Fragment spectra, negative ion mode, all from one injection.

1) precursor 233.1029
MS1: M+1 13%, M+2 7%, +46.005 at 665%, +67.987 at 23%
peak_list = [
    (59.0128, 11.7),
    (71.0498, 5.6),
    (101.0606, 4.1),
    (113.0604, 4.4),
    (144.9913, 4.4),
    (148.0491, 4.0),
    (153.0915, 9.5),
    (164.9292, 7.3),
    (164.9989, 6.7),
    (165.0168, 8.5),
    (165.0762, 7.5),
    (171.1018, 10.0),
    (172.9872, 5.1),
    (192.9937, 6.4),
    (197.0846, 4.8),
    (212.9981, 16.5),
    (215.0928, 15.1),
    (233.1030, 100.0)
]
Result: Composition C10H17O6-; not identified further. It comes off at 5.1 min. Energy setting: 40.

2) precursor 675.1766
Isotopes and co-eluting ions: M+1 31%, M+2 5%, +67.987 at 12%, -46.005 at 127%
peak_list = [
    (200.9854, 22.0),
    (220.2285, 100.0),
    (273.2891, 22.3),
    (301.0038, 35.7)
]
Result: Tentative composition C26H36NaO19-. This ion alone may not settle the call. Much of the strong signal is not assigned to this ion. It comes off at 5.1 min. Energy setting: 40.

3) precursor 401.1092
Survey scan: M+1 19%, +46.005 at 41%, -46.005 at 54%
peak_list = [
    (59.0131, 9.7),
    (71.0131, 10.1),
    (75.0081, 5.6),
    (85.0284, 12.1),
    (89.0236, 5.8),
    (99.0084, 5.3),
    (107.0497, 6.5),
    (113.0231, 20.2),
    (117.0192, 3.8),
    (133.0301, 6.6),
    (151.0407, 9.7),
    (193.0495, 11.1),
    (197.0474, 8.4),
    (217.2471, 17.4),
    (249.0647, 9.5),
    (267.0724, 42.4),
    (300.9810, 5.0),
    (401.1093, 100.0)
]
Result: Unassigned. It comes off at 5.1 min. Energy setting: 40.

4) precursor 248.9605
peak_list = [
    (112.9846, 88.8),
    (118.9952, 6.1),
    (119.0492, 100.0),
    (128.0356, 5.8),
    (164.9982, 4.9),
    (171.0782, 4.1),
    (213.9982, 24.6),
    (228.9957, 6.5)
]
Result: Reads as salt cluster ion (C4H4O8Na3-). (p = 0.96) The spectrum may be mixed. It comes off at 5.1 min. Energy setting: 40.

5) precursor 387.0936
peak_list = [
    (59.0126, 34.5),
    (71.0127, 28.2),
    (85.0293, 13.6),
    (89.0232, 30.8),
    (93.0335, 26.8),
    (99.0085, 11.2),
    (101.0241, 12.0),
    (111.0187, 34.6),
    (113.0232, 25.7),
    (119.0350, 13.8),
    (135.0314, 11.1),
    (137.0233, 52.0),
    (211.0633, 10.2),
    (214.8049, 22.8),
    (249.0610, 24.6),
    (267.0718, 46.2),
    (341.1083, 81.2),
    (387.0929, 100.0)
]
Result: Composition C16H19O11-; not identified further. (p = 0.98) The spectrum may be mixed. It comes off at 5.1 min. Energy setting: 40.
Assigned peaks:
- 387.0929: C16H19O11- precursor
- 249.0610: C9H13O8-
- 137.0233: C7H5O3-
- 119.0350: C4H7O4-
- 113.0232: C5H5O3-
- 101.0241: C4H5O3-
- 99.0085: C4H3O3-
- 93.0335: C6H5O-
- 89.0232: C3H5O3-
- 85.0293: C4H5O2-
- 71.0127: C3H3O2-
- 59.0126: C2H3O2-

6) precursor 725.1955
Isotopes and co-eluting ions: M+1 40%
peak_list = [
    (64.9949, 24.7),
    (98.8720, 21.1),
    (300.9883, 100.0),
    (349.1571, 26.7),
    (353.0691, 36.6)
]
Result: Tentative composition C32H37O19-. A better scan would help confirm this. (p = 0.78). It comes off at 5.1 min. Energy setting: 40.
Candidates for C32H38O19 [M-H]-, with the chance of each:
- Schaftoside 4'-glucoside, O=c1cc(-c2ccc(OC3OC(CO)C(O)C(O)C3O)cc2)oc2c(C3OCC(O)C(O)C3O)c(O)c(C3OC(CO)C(O)C(O)C3O)c(O)c12: 11%
- other: 89%
Assigned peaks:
- 353.0691: C12H17O12-
- 349.1571: C26H21O-
- 300.9883: C3H9O16-

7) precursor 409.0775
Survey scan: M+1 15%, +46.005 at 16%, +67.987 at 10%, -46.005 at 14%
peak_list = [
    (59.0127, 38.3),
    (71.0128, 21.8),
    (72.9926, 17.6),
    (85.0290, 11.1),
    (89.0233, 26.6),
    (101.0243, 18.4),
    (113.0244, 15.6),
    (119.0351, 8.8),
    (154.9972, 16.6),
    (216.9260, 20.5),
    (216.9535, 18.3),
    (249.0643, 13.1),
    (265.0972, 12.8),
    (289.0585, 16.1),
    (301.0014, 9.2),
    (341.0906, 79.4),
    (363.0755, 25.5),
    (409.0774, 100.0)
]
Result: No confident match or formula. It comes off at 5.1 min. Energy setting: 40.

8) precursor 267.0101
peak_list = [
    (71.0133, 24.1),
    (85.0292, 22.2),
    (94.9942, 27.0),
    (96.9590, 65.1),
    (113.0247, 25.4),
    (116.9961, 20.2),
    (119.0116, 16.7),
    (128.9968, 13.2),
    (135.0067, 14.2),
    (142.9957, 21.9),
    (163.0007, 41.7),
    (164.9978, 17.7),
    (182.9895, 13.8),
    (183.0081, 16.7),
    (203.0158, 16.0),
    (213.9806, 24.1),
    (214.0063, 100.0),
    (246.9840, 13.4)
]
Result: No confident match or formula. The spectrum may be mixed. It comes off at 5.1 min. Energy setting: 40.

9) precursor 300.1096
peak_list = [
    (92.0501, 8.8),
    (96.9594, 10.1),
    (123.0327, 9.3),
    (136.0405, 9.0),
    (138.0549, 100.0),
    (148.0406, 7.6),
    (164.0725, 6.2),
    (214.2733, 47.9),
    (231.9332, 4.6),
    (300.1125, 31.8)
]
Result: C13H18NO7-; most likely C13H19NO7 as [M-H]-. No structure assigned. A better scan would help confirm this. (p = 0.82). It comes off at 5.1 min. Energy setting: 40.
Candidates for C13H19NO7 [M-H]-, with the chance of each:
- CCC1=C(C)C(=O)N(C2OC(CO)C(O)C(O)C2O)C1=O: 26%
- other: 74%
Assigned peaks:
- 138.0549: C7H8NO2-
- 136.0405: C7H6NO2-
- 92.0501: C6H6N-

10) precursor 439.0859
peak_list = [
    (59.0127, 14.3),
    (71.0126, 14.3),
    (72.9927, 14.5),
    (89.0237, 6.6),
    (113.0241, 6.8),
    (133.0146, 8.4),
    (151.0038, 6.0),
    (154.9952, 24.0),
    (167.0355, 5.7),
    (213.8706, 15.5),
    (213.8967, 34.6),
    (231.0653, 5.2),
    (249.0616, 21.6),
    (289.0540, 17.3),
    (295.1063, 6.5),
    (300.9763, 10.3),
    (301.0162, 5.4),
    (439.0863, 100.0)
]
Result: No annotation. The spectrum may be mixed. It comes off at 5.1 min. Energy setting: 40.

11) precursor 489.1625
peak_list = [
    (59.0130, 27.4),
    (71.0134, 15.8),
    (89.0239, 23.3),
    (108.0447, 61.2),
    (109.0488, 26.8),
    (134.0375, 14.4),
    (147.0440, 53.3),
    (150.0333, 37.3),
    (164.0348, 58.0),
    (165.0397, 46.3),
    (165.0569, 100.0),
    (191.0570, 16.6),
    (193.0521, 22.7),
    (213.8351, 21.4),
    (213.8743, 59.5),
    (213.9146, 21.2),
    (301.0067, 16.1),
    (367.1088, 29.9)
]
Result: Losses from the precursor: C12H20O10 to 165.0569. The spectrum may be mixed. It comes off at 5.1 min. Energy setting: 40.

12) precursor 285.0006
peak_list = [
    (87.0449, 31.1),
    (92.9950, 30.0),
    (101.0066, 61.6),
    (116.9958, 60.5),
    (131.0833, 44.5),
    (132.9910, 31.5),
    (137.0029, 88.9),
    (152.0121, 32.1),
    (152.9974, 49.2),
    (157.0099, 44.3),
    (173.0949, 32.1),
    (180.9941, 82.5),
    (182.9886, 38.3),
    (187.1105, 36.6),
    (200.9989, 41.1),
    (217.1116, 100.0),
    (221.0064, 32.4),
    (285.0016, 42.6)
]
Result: Not annotated. The spectrum may be mixed. It comes off at 5.1 min. Energy setting: 40.

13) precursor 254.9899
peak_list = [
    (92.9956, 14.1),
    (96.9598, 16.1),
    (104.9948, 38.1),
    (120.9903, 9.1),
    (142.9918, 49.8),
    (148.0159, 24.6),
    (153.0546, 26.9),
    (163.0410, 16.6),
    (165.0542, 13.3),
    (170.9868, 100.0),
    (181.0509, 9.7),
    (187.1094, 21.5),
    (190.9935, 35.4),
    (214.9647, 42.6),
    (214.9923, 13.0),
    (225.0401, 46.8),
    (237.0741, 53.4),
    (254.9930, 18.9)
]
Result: Tentative composition C6H2F7O3-. The spectrum may be mixed. It comes off at 5.1 min. Energy setting: 40.

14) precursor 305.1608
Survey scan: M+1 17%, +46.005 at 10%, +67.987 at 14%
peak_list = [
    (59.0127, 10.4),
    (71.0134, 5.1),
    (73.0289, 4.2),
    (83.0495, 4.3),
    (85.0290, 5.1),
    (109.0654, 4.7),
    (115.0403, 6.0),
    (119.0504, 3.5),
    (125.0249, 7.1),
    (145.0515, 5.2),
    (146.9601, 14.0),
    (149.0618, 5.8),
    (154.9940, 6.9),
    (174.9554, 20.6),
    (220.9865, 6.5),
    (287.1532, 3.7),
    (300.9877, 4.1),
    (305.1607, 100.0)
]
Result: Unknown. It comes off at 5.1 min. Energy setting: 40.

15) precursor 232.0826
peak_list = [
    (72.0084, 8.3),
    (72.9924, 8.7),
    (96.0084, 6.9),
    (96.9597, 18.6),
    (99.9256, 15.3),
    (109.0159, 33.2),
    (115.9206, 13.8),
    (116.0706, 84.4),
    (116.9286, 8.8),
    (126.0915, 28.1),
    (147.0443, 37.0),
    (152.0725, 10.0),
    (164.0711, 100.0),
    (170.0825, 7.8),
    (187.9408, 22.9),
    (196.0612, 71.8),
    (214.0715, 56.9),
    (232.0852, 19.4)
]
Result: Composition C9H14NO6-; not identified further. (p = 0.91) The spectrum may be mixed. It comes off at 5.1 min. Energy setting: 40.
Assigned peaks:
- 214.0715: C9H12NO5-
- 196.0612: C9H10NO4-
- 126.0915: C7H12NO-
- 116.0706: C5H10NO2-
- 109.0159: C5H3NO2-•
- 96.0084: C4H2NO2-
- 72.9924: C2HO3-
- 72.0084: C2H2NO2-

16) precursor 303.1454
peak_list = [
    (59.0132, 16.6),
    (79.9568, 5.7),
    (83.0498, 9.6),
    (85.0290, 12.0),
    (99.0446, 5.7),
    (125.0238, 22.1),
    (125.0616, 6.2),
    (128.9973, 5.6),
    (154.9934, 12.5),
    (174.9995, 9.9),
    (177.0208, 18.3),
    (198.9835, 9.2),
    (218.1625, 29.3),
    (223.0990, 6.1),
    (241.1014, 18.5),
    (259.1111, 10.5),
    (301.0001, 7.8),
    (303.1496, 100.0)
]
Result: Unassigned. The spectrum may be mixed. It comes off at 5.1 min. Energy setting: 40.

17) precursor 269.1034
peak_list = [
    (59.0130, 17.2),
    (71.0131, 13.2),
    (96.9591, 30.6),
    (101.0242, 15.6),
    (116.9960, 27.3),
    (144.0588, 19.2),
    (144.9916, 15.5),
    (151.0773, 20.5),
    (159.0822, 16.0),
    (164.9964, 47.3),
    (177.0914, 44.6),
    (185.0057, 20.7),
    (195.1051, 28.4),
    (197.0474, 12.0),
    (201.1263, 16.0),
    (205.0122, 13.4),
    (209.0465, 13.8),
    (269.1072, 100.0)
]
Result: No annotation. The spectrum may be mixed. It comes off at 5.2 min. Energy setting: 40.

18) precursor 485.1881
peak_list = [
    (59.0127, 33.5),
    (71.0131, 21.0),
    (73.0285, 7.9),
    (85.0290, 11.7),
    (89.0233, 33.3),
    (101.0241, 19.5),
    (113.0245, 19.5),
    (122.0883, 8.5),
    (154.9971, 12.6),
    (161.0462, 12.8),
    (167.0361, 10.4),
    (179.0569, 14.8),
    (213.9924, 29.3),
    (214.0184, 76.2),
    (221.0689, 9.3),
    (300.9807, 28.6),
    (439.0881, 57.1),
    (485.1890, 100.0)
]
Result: Unassigned. The spectrum may be mixed. It comes off at 5.2 min. Energy setting: 40.

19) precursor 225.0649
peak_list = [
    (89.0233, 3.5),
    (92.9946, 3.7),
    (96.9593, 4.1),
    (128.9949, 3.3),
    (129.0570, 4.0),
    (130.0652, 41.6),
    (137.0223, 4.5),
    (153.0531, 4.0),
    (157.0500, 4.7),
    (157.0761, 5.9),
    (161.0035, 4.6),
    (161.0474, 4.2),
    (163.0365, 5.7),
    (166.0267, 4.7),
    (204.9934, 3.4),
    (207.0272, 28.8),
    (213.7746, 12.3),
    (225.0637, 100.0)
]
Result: [M+Na-2H]- of C11H12N2O2, probably Tryptophan, NC(Cc1c[nH]c2ccccc12)C(=O)O. This ion alone may not settle the call. (p = 0.86) The spectrum may be mixed. It comes off at 5.2 min. Energy setting: 40.
Assigned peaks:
- 225.0637: C11H10N2NaO2- precursor
- 166.0267: C9H5NNaO-
- 161.0474: C9H7NO2-•
- 157.0761: C10H9N2- (*C(N)Cc1c[nH]c2ccccc12)
- 157.0500: C8H8NNaO-•
- 130.0652: C9H8N- (*Cc1c[nH]c2ccccc12)
- 92.9946: C3H2NaO2-

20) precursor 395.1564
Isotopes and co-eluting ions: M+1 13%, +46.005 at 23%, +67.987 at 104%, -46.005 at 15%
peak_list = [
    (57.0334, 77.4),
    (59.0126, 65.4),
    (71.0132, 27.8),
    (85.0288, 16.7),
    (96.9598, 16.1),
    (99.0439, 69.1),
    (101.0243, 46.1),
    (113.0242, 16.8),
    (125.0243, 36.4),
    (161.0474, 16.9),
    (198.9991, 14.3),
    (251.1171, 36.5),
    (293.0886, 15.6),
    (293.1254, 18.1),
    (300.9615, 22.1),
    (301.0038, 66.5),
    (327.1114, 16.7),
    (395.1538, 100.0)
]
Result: Tentative composition C16H27O11-. A better scan would help confirm this. (p = 0.79). It comes off at 5.2 min. Energy setting: 40.
Assigned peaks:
- 395.1538: C16H27O11- precursor
- 125.0243: C6H5O3-
- 113.0242: C5H5O3-
- 101.0243: C4H5O3-
- 99.0439: C5H7O2-
- 85.0288: C4H5O2-
- 71.0132: C3H3O2-
- 59.0126: C2H3O2-
- 57.0334: C3H5O-

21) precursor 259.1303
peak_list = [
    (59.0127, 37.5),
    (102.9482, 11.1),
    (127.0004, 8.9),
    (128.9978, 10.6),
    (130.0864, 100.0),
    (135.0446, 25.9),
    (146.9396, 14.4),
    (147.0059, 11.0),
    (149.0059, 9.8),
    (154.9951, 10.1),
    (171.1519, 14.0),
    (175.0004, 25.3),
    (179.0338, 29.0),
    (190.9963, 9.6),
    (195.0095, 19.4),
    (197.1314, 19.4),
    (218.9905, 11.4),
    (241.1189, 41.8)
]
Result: Losses from the precursor: H2O to 241.1189, C5H7NO3 to 130.0864. The spectrum may be mixed. It comes off at 5.2 min. Energy setting: 40.

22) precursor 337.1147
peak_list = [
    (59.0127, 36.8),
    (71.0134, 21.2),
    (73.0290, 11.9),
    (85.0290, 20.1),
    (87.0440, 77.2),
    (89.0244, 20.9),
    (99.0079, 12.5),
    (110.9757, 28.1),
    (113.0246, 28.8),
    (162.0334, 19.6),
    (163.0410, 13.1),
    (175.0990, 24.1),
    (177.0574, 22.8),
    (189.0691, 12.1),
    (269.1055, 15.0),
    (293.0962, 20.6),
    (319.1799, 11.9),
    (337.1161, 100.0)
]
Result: No confident match or formula. The spectrum may be mixed. It comes off at 5.2 min. Energy setting: 40.

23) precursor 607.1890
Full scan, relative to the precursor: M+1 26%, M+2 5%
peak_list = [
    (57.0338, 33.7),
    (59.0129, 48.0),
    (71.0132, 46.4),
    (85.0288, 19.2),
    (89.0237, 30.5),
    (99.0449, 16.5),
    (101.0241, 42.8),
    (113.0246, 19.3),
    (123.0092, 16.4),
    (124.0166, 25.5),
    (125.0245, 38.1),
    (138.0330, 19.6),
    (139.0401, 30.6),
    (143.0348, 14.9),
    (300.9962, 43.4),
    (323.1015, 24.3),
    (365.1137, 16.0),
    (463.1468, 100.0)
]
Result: C25H35O17-; most likely C25H36O17 as [M-H]-. No structure assigned. (p = 0.76). It comes off at 5.2 min. Energy setting: 40.
Assigned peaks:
- 143.0348: C6H7O4-
- 139.0401: C7H7O3-
- 125.0245: C6H5O3-
- 124.0166: C6H4O3-•
- 113.0246: C5H5O3-
- 101.0241: C4H5O3-
- 99.0449: C5H7O2-
- 89.0237: C3H5O3-
- 85.0288: C4H5O2-
- 71.0132: C3H3O2-
- 59.0129: C2H3O2-
- 57.0338: C3H5O-

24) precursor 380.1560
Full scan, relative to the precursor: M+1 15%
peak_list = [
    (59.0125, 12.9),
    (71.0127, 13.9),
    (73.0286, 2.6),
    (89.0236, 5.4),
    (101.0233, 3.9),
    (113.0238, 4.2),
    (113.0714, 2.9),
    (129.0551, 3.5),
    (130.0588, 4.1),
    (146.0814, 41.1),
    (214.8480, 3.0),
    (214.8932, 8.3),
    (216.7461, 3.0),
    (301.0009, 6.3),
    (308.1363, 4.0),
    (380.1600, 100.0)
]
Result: Unknown. It comes off at 5.2 min. Energy setting: 40.

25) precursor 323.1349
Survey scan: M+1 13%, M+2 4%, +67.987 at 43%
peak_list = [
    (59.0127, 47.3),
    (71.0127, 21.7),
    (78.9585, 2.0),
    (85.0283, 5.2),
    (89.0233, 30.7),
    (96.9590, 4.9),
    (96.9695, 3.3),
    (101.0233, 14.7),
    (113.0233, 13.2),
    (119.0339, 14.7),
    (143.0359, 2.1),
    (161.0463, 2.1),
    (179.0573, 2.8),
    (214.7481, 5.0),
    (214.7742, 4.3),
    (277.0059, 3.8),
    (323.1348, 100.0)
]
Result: Unknown. It comes off at 5.2 min. Energy setting: 40.

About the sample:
Species: Triticum aestivum
MS platform: Thermo Q Exactive HF-X Orbitrap
Preparation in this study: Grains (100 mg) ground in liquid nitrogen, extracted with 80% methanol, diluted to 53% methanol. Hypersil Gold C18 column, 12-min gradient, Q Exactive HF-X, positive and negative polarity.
Extract: 80% methanol
Material: grain
Method: negative polarity, C18
Strain: Zhengmai 7698
Sample: cultivar: ZM7698
Dataset: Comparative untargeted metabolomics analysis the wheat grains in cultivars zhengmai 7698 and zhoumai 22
